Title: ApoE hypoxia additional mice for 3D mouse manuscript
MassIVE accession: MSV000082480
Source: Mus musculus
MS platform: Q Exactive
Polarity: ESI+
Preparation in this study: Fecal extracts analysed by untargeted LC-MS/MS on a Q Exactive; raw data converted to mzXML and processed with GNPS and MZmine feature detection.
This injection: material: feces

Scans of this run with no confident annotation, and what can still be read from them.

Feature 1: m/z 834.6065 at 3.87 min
391.285 (5, C24H39O4+), 374.277 (16), 373.274 (65, C24H37O3+), 356.267 (25), 355.264 (100, C24H35O2+), 338.256 (3), 337.253 (13, C24H33O+), 319.242 (5, C24H31+), 213.164 (5, C16H21+), 207.139 (3), 199.149 (4, C15H19+), 195.139 (3), 193.123 (4), 181.123 (3), 175.149 (3), 173.133 (6, C13H17+), 161.133 (9, C12H17+), 159.117 (16, C12H15+), 149.133 (4), 147.117 (6, C11H15+), 145.102 (5, C11H13+), 135.117 (4, C10H15+), 133.102 (4, C10H13+), 121.102 (3), 109.102 (4), 105.070 (3), 95.086 (3), 81.070 (6, C6H9+)
Annotation: Tentative composition C48H84NO10+. Confidence 0.62.

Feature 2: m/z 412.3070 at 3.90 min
360.262 (10), 359.258 (34, C23H35O3+), 355.264 (11), 342.251 (28), 341.248 (100, C23H33O2+), 323.237 (12, C23H31O+), 281.227 (7, C21H29+), 231.138 (5), 213.164 (11, C16H21+), 213.128 (6, C15H17O+), 199.149 (7, C15H19+), 185.133 (5, C14H17+), 173.133 (5, C13H17+), 171.117 (7, C13H15+), 161.133 (8, C12H17+), 159.117 (12, C12H15+), 147.117 (8, C11H15+), 145.102 (8, C11H13+), 135.117 (6, C10H15+), 133.102 (7, C10H13+), 121.102 (6, C9H13+), 119.086 (6, C9H11+), 109.101 (6, C8H13+), 107.086 (8, C8H11+), 105.070 (6, C8H9+), 95.086 (7, C7H11+), 93.070 (5, C7H9+), 81.070 (8, C6H9+)
Annotation: [M+NH4]+ of C23H38O5; best candidate, uncertain: Norcholic acid, CC(CC(=O)O)C1CCC2C3C(O)CC4CC(O)CCC4(C)C3CC(O)C12C. Likely class: Steroids and steroid derivatives. Confidence 0.52.
Chance of each structure for C23H38O5 [M+NH4]+: 0.52 Norcholic acid, CC(CC(=O)O)C1CCC2C3C(O)CC4CC(O)CCC4(C)C3CC(O)C12C; 0.08 CC(CCC(=O)O)C1CCC2C1C(O)CC1C2C(O)CC2CC(O)CCC21C; 0.05 CC(CCC(=O)O)C1CCC2C3C(O)CC4CC(O)CCC4C3CC(O)C12C; 0.04 Noravicholic acid, CC(CC(=O)O)C1C(O)CC2C3C(O)CC4CC(O)CCC4(C)C3CCC21C; 0.04 CC(CCC(=O)O)C1C(O)CC2C1CCC1C2C(O)CC2CC(O)CCC21C; 0.27 other

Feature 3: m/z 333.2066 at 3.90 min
333.206 (75, C20H29O4+ precursor), 316.199 (29), 315.196 (62, C20H27O3+), 302.163 (100), 301.155 (52), 298.189 (26), 297.185 (36, C20H25O2+), 287.201 (54, C19H27O2+), 279.232 (34), 271.206 (23, C19H27O+), 269.190 (65, C19H25O+), 251.180 (36, C19H23+), 227.180 (26, C17H23+), 209.133 (28), 173.133 (22, C13H17+), 167.071 (24, C9H11O3+), 159.117 (35, C12H15+), 147.117 (23, C11H15+), 137.060 (23, C8H9O2+), 133.102 (22, C10H13+), 121.102 (26, C9H13+), 119.086 (21, C9H11+), 109.101 (27, C8H13+), 107.086 (29, C8H11+), 95.086 (50, C7H11+), 93.070 (21, C7H9+), 81.070 (43, C6H9+), 67.055 (25, C5H7+)
Annotation: Composition C20H29O4+; not identified further. Confidence 1.00.

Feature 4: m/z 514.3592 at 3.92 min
480.278 (6), 462.268 (5), 355.263 (3), 337.253 (5), 189.128 (3), 189.113 (4, C9H17O4+), 175.133 (2), 165.091 (3), 162.113 (9, C7H16NO3+), 149.096 (5, C10H13O+), 133.102 (2), 132.074 (7), 131.071 (100, C6H11O3+), 126.022 (10), 124.043 (2), 121.102 (3), 117.091 (8, C6H13O2+), 109.101 (3), 107.086 (3), 103.076 (15, C5H11O2+), 99.081 (2), 95.086 (4), 93.070 (3), 85.065 (3), 81.070 (4), 60.053 (3), 59.050 (81, C3H7O+), 57.034 (2)
Annotation: Tentative composition C24H52NO10+. Confidence 0.59.

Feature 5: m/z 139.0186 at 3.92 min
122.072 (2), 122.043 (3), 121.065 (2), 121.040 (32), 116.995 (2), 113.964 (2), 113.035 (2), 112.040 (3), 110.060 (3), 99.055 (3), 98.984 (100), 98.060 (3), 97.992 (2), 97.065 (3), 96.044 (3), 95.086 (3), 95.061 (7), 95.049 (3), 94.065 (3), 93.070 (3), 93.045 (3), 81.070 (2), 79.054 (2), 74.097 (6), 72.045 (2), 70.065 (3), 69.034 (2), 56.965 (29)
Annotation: Unknown.

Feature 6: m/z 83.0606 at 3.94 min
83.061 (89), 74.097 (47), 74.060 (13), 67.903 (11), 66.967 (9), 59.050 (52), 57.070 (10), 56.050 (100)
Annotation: [M+H]+ of C4H6N2; best candidate, uncertain: Fomepizole, Cc1cn[nH]c1.

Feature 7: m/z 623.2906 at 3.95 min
499.208 (5), 498.206 (16, C26H32N3O5S+), 375.136 (9), 374.130 (20, C19H22N2O4S+•), 333.127 (13), 302.104 (5), 301.101 (34), 292.174 (4), 291.171 (26, C16H23N2O3+), 290.141 (5), 289.137 (34, C16H21N2OS+), 275.176 (6, C16H23N2O2+), 274.163 (6), 273.160 (41, C16H21N2O2+), 231.149 (6, C14H19N2O+), 210.059 (3), 208.043 (18, C10H10NO2S+), 180.048 (11, C9H10NOS+), 167.090 (4), 166.087 (54, C9H12NO2+), 166.069 (10, C9H12NS+), 166.032 (6, C8H8NOS+), 165.061 (11, C9H11NS+•), 164.053 (21, C9H10NS+), 150.092 (9, C9H12NO+), 149.079 (8), 148.076 (100, C9H10NO+), 126.092 (4)
Annotation: Tentative composition C33H43N4O6S+. Confidence 0.66.

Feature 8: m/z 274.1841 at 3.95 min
257.157 (18, C14H25O2S+), 229.159 (14), 200.202 (16, C12H26NO+), 180.147 (7), 179.143 (38, C12H19O+), 173.097 (7), 162.136 (7), 161.133 (54, C12H17+), 150.092 (11, C9H12NO+), 149.096 (7, C10H13O+), 147.081 (19, C10H11O+), 138.136 (12), 137.133 (100, C10H17+), 135.117 (17, C10H15+), 133.102 (11, C10H13+), 121.102 (12, C9H13+), 119.086 (19, C9H11+), 109.101 (10, C8H13+), 107.049 (8, C7H7O+), 105.070 (13, C8H9+), 97.065 (6, C6H9O+), 95.086 (48, C7H11+), 93.070 (9, C7H9+), 91.054 (6, C7H7+), 83.086 (6, C6H11+), 81.070 (40, C6H9+), 69.070 (7, C5H9+), 67.055 (12, C5H7+)
Annotation: Tentative composition C14H28NO2S+. Confidence 0.71.

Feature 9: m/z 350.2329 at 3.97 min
333.206 (4, C20H29O4+), 316.199 (15), 315.196 (62, C20H27O3+), 305.211 (11, C19H29O3+), 297.185 (12, C20H25O2+), 287.201 (7, C19H27O2+), 279.175 (4), 270.194 (23), 269.190 (100, C19H25O+), 252.183 (8), 251.180 (38, C19H23+), 213.128 (5), 209.133 (5), 195.118 (11), 189.128 (4), 175.112 (7, C12H15O+), 167.070 (4), 149.096 (4), 145.102 (4), 139.076 (8, C8H11O2+), 121.102 (4, C9H13+), 119.086 (4), 109.101 (5, C8H13+), 107.086 (4, C8H11+), 95.086 (10, C7H11+), 93.070 (4), 81.070 (6, C6H9+), 67.055 (4, C5H7+)
Annotation: Tentatively CC(C)(O)c1ccc2c(c1)C(O)CC1C(C)(C(=O)O)CCCC21C or a related isomer (C20H28O4, [M+NH4]+). Confidence 0.64.
Chance of each structure for C20H28O4 [M+NH4]+: 0.28 CC(C)(O)c1ccc2c(c1)C(O)CC1C(C)(C(=O)O)CCCC21C; 0.12 CC(CO)c1ccc2c(c1)C(O)CC1C(C)(C(=O)O)CCCC21C; 0.05 1beta,7beta-Dihydroxydehydroabietic acid, CC(C)c1ccc2c(c1)C(O)CC1C(C)(C(=O)O)CCC(O)C21C; 0.03 CC(C)(O)c1ccc2c(c1)CCC1C(C)(C(=O)O)CCC(O)C21C; 0.03 CC(O)(CO)c1ccc2c(c1)CCC1C(C)(C(=O)O)CCCC21C; 0.49 other

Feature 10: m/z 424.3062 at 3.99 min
391.285 (8), 389.269 (11, C24H37O4+), 373.274 (68), 372.262 (9), 371.258 (37, C24H35O3+), 355.264 (100), 354.251 (11), 353.248 (42, C24H33O2+), 337.253 (16), 335.237 (13, C24H31O+), 213.164 (9, C16H21+), 211.149 (8, C16H19+), 199.149 (11, C15H19+), 185.133 (7, C14H17+), 173.133 (11, C13H17+), 161.133 (13, C12H17+), 159.117 (29, C12H15+), 147.117 (14, C11H15+), 145.102 (13, C11H13+), 135.117 (9, C10H15+), 133.102 (11, C10H13+), 121.102 (8, C9H13+), 119.086 (8, C9H11+), 109.101 (7, C8H13+), 107.086 (9, C8H11+), 105.070 (10, C8H9+), 95.086 (11, C7H11+), 81.070 (11, C6H9+)
Annotation: Composition C24H42NO5+; not identified further. Likely class: Steroids and steroid derivatives. Confidence 1.00.

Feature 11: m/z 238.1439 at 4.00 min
238.144 (72, C13H20NO3+ precursor), 183.118 (2), 179.126 (12), 178.123 (100, C11H16NO+), 137.097 (5, C9H13O+), 136.113 (4), 119.086 (2), 109.101 (3), 109.065 (5, C7H9O+), 107.086 (2), 95.086 (3), 93.070 (3), 81.070 (3), 79.054 (2), 69.070 (2), 67.055 (2)
Annotation: Likely formula C13H19NO3 ([M+H]+, ion C13H20NO3+). Confidence 0.84.

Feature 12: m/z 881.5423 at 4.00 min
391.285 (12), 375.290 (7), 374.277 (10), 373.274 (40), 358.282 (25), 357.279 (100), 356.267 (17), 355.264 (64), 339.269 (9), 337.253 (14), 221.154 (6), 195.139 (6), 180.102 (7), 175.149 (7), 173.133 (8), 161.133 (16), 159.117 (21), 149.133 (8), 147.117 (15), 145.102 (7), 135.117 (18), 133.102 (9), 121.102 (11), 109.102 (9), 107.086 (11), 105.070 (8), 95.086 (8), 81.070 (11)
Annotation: Small ions: 173.133 C13H17+, 161.133 C12H17+, 159.117 C12H15+, 149.133 C11H17+, 147.117 C11H15+, 145.102 C11H13+, 135.117 C10H15+, 133.102 C10H13+, 121.102 C9H13+, 109.102 C8H13+, 107.086 C8H11+, 105.070 C8H9+, 95.086 C7H11+, 81.070 C6H9+.

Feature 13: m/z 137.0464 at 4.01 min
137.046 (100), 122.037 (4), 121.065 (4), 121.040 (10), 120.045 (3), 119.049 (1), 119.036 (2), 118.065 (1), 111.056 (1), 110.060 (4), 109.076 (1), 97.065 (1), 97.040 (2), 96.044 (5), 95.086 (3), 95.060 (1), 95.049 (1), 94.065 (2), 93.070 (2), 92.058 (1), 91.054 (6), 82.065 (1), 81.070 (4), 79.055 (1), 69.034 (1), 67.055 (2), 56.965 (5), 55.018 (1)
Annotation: Tentative composition C5H5N4O+.

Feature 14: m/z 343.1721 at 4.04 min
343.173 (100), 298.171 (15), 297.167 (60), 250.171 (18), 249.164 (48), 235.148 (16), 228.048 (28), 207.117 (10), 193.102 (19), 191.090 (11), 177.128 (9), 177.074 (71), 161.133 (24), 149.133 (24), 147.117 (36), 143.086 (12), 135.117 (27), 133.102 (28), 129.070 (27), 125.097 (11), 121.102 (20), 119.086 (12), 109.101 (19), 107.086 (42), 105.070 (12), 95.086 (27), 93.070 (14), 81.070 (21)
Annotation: Neutral losses: CH2O2 to 297.167. Tentative formulas, best first: C21H27O2S+, score 0.63. Under C21H27O2S+: main product ions: 297.167 C20H25S+, 249.164 C19H21+, 235.148 C18H19+, 207.117 C16H15+, 193.102 C15H13+, 191.090 C12H15S+, 177.128 C12H17O+, 177.074 C11H13S+, 161.133 C12H17+, 149.133 C11H17+, 147.117 C11H15+, 143.086 C11H11+, 135.117 C10H15+, 133.102 C10H13+, 129.070 C10H9+, 125.097 C8H13O+, 121.102 C9H13+, 119.086 C9H11+, 109.101 C8H13+, 107.086 C8H11+, 105.070 C8H9+, 95.086 C7H11+, 93.070 C7H9+, 81.070 C6H9+.

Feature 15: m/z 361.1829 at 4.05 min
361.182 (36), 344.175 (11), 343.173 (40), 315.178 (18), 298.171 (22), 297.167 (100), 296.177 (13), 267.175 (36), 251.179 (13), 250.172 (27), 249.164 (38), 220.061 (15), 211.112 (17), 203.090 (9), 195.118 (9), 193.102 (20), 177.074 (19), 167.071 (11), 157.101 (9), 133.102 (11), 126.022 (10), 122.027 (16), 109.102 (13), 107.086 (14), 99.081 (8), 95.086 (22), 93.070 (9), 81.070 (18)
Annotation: Neutral losses: H2O to 343.173, CH2O2 to 315.178, CH2O2 + H2O to 297.167. Small ions: 157.101 C12H13+, 133.102 C10H13+, 109.102 C8H13+, 107.086 C8H11+, 99.081 C6H11O+, 95.086 C7H11+, 93.070 C7H9+, 81.070 C6H9+. Tentative formulas, best first: C21H29O3S+, score 0.25.

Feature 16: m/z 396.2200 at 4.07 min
362.187 (19), 361.183 (67, C21H29O3S+), 343.173 (59, C21H27O2S+), 315.178 (28, C20H27OS+), 313.180 (32, C20H25O3+), 297.168 (53, C20H25S+), 272.128 (90), 268.178 (20), 267.175 (100, C19H23O+), 249.164 (40, C19H21+), 227.180 (22, C17H23+), 211.112 (21, C15H15O+), 171.117 (22, C13H15+), 159.117 (22, C12H15+), 157.101 (24, C12H13+), 147.117 (21, C11H15+), 145.102 (29, C11H13+), 133.102 (24, C10H13+), 131.086 (20, C10H11+), 126.022 (35), 121.102 (23, C9H13+), 109.101 (25, C8H13+), 107.086 (23, C8H11+), 105.070 (20, C8H9+), 95.086 (34, C7H11+), 93.070 (19, C7H9+), 81.070 (32, C6H9+), 61.011 (24, C2H5S+)
Annotation: Tentative composition C21H34NO4S+. This scan alone may not settle the call. Confidence 0.82.

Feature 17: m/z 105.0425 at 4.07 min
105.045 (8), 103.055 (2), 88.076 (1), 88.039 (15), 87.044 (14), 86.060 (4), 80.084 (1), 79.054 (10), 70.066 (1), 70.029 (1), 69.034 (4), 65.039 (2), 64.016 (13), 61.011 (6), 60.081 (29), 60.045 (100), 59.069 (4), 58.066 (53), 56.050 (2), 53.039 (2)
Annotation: Composition C4H6N2Na+; not identified further. Another ion of the same compound would help confirm this. Some main peaks are unassigned, so the spectrum may be mixed.

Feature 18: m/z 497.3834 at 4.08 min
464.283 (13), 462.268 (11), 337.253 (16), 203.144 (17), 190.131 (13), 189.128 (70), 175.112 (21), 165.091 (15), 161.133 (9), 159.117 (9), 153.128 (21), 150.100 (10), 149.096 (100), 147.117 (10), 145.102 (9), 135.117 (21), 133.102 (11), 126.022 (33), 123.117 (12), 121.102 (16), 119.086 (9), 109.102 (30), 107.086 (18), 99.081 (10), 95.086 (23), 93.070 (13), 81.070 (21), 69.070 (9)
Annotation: Small ions: 161.133 C12H17+, 159.117 C12H15+, 153.128 C10H17O+, 149.096 C10H13O+, 147.117 C11H15+, 145.102 C11H13+, 135.117 C10H15+, 133.102 C10H13+, 123.117 C9H15+, 121.102 C9H13+, 119.086 C9H11+, 109.102 C8H13+, 107.086 C8H11+, 99.081 C6H11O+, 95.086 C7H11+, 93.070 C7H9+, 81.070 C6H9+, 69.070 C5H9+.

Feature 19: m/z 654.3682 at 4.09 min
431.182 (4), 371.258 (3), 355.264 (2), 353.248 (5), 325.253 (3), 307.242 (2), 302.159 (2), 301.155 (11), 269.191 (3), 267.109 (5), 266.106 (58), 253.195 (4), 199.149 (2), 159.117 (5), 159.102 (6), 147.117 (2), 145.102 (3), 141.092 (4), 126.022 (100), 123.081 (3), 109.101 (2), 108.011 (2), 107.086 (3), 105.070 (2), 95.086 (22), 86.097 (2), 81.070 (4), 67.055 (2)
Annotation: Small ions: 159.102 C8H15O3+, 95.086 C7H11+.
